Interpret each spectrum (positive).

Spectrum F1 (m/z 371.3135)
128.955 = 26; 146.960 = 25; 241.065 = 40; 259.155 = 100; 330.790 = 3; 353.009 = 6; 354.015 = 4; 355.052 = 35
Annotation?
Ion formula probably C22H43O4+. A better scan would help confirm this. Much of the strong signal is not assigned to this ion. Elutes at 0.3 min.

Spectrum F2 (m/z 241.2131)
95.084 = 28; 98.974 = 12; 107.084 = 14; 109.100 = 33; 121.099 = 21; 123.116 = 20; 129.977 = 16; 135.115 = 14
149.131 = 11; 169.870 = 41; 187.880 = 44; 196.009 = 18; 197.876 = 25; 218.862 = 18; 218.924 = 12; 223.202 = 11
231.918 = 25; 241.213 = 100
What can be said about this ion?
Neutral losses: H2O to 223.202. No formula scored well. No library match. Elutes at 1.6 min.

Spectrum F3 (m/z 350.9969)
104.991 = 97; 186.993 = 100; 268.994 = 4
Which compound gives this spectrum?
Likely salt cluster ion: C8H12O8Na5+. Elutes at 3.2 min.

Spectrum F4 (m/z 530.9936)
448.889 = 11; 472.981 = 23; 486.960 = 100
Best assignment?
Likely inorganic or metal-containing ion. Elutes at 3.2 min.

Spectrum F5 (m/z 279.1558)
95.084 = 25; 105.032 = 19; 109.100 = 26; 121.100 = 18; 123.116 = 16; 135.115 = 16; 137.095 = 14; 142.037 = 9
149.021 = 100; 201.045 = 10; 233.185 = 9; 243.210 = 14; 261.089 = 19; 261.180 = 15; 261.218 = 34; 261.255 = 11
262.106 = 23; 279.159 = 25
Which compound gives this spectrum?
No formula scored well. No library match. Elutes at 7.9 min.

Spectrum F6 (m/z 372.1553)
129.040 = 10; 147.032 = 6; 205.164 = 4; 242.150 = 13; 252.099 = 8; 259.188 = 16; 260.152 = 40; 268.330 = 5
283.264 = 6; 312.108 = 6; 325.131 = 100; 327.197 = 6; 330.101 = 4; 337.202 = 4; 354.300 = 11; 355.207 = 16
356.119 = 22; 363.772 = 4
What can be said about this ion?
Ion formula probably C19H22N3O5+. Elutes at 10.2 min.

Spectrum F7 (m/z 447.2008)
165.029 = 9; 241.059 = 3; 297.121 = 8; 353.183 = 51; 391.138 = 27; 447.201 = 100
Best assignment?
Neutral losses: C4H8 to 391.138. Tentative formulas, best first: C23H28N4NaO4+, score 0.10. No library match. Elutes at 10.5 min.

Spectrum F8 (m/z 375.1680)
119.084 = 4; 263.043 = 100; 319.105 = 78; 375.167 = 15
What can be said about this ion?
Neutral losses: C4H8 to 319.105. Tentative formulas, best first: C16H28N2O6P+, score 0.30. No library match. Elutes at 12.5 min.

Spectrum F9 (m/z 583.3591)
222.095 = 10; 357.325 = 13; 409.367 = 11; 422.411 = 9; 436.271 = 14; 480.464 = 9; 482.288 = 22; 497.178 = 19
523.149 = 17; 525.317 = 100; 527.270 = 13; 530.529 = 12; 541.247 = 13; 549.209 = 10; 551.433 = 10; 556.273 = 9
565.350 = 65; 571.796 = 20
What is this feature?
Neutral losses: H2O to 565.350. Tentative formulas, best first: C30H51N2O9+, score 0.57. The first would be C30H50N2O9 as [M+H]+. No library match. Elutes at 12.9 min.

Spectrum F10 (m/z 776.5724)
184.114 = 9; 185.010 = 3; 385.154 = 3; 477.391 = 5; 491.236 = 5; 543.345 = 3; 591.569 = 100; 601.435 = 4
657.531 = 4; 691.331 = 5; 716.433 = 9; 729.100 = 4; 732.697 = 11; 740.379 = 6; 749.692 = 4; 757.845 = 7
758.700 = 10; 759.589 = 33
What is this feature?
Ion formula probably C38H82NO14+. A better scan would help confirm this. Elutes at 15.8 min.

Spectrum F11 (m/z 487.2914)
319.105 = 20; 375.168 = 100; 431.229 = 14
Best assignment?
Neutral losses: C4H8 to 431.229. Tentative formulas, best first: C26H39N4O5+, score 0.17. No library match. Elutes at 16.7 min.

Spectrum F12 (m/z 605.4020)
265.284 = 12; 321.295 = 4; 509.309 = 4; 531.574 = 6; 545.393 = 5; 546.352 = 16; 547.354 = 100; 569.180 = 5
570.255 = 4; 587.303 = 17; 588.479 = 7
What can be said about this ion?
Ion formula probably C33H58NaO8+. Much of the strong signal is not assigned to this ion. Elutes at 16.8 min.

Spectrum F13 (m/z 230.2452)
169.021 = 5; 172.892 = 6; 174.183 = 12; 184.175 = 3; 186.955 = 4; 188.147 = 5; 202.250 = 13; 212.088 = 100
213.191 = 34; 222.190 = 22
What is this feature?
Neutral losses: CO to 202.250, C4H8 to 174.183. No formula scored well. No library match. Elutes at 17.3 min.

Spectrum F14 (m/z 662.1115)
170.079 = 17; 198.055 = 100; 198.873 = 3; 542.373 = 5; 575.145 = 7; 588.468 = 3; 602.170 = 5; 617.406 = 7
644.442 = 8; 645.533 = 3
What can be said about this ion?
No formula scored well. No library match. Elutes at 17.6 min.

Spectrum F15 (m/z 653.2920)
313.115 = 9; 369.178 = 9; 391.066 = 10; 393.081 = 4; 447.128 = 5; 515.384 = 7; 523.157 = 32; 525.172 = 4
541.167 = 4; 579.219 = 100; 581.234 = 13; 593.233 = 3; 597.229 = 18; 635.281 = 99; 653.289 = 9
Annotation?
Neutral losses: H2O to 635.281, C4H8 to 597.229. Tentative formulas, best first: C31H45N2O13+, score 0.52. The first would be C31H44N2O13 as [M+H]+. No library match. Elutes at 18.0 min.

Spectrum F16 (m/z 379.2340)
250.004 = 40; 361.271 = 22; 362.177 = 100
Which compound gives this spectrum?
Ion formula probably C19H31N4O4+. Much of the strong signal is not assigned to this ion. Elutes at 20.9 min.

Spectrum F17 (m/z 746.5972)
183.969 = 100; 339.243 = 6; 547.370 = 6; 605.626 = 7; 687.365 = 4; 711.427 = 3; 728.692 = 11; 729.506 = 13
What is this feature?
Tentative formulas, best first: C42H86NO5P2+, score 0.11. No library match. Elutes at 27.0 min.

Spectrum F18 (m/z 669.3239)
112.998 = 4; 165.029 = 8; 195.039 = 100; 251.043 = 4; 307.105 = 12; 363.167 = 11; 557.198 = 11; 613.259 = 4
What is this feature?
Tentative formulas, best first: C32H49N2O13+, score 0.09. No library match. Elutes at 27.0 min.

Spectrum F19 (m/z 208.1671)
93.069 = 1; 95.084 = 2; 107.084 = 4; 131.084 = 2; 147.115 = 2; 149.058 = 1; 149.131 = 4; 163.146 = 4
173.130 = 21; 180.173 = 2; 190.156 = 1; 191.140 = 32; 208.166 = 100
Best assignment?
Neutral losses: NH3 to 191.140, H2O + NH3 to 173.130, CH3NO to 163.146. Tentative formulas, best first: C11H23NNaO+, score 0.29. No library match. Elutes at 27.0 min.

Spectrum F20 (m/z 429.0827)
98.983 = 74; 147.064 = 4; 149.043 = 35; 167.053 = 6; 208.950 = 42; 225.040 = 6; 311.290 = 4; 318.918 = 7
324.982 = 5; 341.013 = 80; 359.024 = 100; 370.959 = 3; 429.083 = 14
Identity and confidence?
Likely magnesium adduct ion: MgC18H19N3O6S+. Elutes at 27.6 min.

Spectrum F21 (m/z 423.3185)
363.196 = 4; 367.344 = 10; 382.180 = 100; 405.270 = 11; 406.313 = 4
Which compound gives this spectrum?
Ion formula probably C22H44N2NaO4+. Another ion of the same compound would help confirm this. Much of the strong signal is not assigned to this ion. Elutes at 31.5 min.

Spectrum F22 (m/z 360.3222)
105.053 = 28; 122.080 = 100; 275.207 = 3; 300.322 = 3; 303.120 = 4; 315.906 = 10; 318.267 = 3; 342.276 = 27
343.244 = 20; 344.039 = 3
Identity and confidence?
Fragments with one fitting formula: 122.080 C4H12NO3+. Tentative formulas, best first: C19H42N3O3+, score 0.29. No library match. Elutes at 32.4 min.

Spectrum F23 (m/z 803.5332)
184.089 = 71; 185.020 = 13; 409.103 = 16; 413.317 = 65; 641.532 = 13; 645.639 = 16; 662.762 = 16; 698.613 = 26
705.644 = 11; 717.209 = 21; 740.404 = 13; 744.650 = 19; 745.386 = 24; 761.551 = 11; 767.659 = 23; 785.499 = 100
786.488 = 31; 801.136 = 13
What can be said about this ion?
A weak lead: PE 40:9, C45H72NO8P, [M+NH4]+. A better scan would help confirm this. Elutes at 33.0 min.

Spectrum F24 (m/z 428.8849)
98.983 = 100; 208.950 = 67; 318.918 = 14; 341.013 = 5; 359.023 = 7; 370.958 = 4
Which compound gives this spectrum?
Likely inorganic or metal-containing ion. Elutes at 37.4 min.

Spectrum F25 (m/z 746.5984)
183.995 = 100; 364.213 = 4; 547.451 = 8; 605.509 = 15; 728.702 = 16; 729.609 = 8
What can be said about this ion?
Tentative formulas, best first: C42H86NO5P2+, score 0.09. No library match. Elutes at 41.1 min.

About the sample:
Species: Homo sapiens
Instrument: LTQ Orbitrap Velos
Study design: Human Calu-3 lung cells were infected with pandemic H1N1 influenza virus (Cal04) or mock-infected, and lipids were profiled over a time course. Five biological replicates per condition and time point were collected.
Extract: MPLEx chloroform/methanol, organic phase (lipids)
Material: cultured lung cells, lipid extract
Strain: Calu-3
Treatment: mock infection
Method: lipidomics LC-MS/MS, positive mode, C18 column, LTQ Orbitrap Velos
Time: 7 h
Dataset: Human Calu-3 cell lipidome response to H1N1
Keywords: omics, lipidomics, H7N9
